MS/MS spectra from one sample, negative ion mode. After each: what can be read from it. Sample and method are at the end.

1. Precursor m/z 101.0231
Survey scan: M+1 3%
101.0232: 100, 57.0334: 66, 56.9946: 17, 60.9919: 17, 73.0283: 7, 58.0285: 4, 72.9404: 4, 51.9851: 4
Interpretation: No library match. No confident formula. Neutral losses: CO to 73.0283, CO2 to 57.0334. Low-mass fragments fit 73.0283 C3H5O2-, 57.0334 C3H5O-. RT = 4.1 min Energy setting: 35.

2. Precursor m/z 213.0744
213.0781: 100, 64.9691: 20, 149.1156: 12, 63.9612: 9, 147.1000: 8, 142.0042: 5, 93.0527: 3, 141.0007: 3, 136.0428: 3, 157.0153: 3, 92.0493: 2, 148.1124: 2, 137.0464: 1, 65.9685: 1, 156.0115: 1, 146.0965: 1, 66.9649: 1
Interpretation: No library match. No confident formula. The spectrum may be mixed. RT = 3.9 min Energy setting: 35.

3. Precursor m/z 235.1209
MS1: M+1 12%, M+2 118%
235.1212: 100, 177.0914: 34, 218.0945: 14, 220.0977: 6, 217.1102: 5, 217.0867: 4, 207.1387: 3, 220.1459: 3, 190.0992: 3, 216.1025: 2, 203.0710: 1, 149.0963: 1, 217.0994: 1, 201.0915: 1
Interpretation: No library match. Tentative formulas, best first: C10H20ClN2O2-, score 0.21. RT = 4.0 min Energy setting: 35.

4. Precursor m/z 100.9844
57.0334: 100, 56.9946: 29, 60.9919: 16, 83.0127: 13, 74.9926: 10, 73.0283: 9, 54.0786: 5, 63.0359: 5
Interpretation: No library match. No confident formula. The spectrum may be mixed. RT = 4.0 min Energy setting: 35.

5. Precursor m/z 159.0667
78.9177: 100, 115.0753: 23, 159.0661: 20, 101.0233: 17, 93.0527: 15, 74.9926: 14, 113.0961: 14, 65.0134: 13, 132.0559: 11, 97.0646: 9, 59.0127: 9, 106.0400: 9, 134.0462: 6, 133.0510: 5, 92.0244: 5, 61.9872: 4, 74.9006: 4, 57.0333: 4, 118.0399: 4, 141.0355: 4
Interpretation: Tentative composition C8H7N4-. A better scan would help confirm this. Some main peaks are unassigned, so the spectrum may be mixed. The spectrum may be mixed. RT = 3.9 min Energy setting: 35.

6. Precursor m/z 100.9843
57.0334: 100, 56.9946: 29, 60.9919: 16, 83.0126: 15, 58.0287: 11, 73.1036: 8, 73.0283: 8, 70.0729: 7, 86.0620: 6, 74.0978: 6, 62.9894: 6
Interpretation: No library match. No confident formula. The spectrum may be mixed. RT = 4.1 min Energy setting: 35.

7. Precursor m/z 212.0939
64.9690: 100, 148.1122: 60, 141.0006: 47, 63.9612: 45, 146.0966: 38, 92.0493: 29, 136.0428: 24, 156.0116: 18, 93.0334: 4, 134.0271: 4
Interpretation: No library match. No confident formula. Low-mass fragments fit 148.1122 C10H14N-, 146.0966 C10H12N-. The spectrum may be mixed. RT = 4.2 min Energy setting: 35.

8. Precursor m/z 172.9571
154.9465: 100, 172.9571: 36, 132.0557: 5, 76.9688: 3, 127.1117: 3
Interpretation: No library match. Tentative formulas, best first: C5H2ClN2OS-, score 0.31. Neutral losses: H2O to 154.9465. RT = 3.9 min Energy setting: 35.

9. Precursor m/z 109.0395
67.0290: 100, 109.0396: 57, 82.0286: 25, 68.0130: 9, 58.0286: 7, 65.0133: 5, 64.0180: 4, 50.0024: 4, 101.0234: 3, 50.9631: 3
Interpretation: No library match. No confident formula. Neutral losses: HCN to 82.0286, C2H2O to 67.0290. Low-mass fragments fit 68.0130 C3H2NO-, 67.0290 C3H3N2-. RT = 4.0 min Energy setting: 35.

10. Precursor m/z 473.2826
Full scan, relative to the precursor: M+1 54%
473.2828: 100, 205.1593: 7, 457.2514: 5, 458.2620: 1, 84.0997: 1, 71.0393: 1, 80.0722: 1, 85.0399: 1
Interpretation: Likely formula C28H43O4P ([M-H]-, ion C28H42O4P-). A better scan would help confirm this. (p = 0.92). RT = 4.2 min Energy setting: 35.
Peak formulas, by exact mass: 205.1593: C14H21O- | 473.2828: C28H42O4P- (precursor)
Candidates for C28H43O4P [M-H]-, with the chance of each: 0.39 bis(2,4-ditert-butylphenyl) hydrogen phosphate, CC(C)(C)c1ccc(OP(=O)(O)Oc2ccc(C(C)(C)C)cc2C(C)(C)C)c(C(C)(C)C)c1 | 0.10 bis(3,5-ditert-butyl-4-hydroxyphenyl)phosphinic acid, CC(C)(C)c1cc(P(=O)(O)c2cc(C(C)(C)C)c(O)c(C(C)(C)C)c2)cc(C(C)(C)C)c1O | 0.04 bis(3,5-ditert-butylphenyl) hydrogen phosphate, CC(C)(C)c1cc(OP(=O)(O)Oc2cc(C(C)(C)C)cc(C(C)(C)C)c2)cc(C(C)(C)C)c1 | 0.47 something else

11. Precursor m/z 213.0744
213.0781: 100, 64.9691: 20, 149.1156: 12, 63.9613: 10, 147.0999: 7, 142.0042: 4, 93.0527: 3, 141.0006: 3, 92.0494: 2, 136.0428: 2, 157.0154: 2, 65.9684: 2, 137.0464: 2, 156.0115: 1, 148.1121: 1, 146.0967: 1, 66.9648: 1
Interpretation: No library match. No confident formula. The spectrum may be mixed. RT = 4.1 min Energy setting: 35.

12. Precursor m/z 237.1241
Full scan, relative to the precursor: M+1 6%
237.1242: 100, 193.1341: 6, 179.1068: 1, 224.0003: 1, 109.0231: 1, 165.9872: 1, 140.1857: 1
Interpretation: Composition C12H17N2O3-; not identified further. A better scan would help confirm this. (p = 0.97). RT = 3.9 min Energy setting: 35.
Peak formulas, by exact mass: 179.1068: C11H15O2- (loss of CH2N2O) | 193.1341: C11H17N2O- (loss of CO2) | 237.1242: C12H17N2O3- (precursor)

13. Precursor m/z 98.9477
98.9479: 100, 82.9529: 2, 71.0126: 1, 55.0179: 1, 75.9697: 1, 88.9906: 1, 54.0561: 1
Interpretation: Reads as inorganic or metal-containing ion. A better scan would help confirm this. (p = 0.70). RT = 4.2 min Energy setting: 35.

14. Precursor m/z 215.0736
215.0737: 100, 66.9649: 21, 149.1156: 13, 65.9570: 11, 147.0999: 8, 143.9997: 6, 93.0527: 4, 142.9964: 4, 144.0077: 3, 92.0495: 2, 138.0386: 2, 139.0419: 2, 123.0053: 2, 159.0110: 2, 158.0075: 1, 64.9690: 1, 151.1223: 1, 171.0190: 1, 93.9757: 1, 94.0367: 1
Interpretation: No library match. No confident formula. RT = 4.2 min Energy setting: 35.

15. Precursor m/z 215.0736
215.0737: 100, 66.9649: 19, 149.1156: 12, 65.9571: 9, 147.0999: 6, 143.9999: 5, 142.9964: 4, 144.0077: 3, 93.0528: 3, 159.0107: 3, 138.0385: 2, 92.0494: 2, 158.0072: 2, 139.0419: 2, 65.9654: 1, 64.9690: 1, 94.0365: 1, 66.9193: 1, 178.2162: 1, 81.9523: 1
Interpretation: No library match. No confident formula. Neutral losses: C4H8 to 159.0107. RT = 4.0 min Energy setting: 35.

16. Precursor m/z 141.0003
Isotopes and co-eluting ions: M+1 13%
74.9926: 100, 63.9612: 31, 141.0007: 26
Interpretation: Reads as inorganic or metal-containing ion. A better scan would help confirm this. (p = 0.78). RT = 4.0 min Energy setting: 35.

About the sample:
Acquired on: Q Exactive
Study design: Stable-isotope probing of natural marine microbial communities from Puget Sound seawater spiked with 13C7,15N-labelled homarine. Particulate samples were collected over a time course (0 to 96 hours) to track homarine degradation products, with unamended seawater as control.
Run type: standard
Method: HILIC negative mode DDA
Material: standard mix of compounds in water
This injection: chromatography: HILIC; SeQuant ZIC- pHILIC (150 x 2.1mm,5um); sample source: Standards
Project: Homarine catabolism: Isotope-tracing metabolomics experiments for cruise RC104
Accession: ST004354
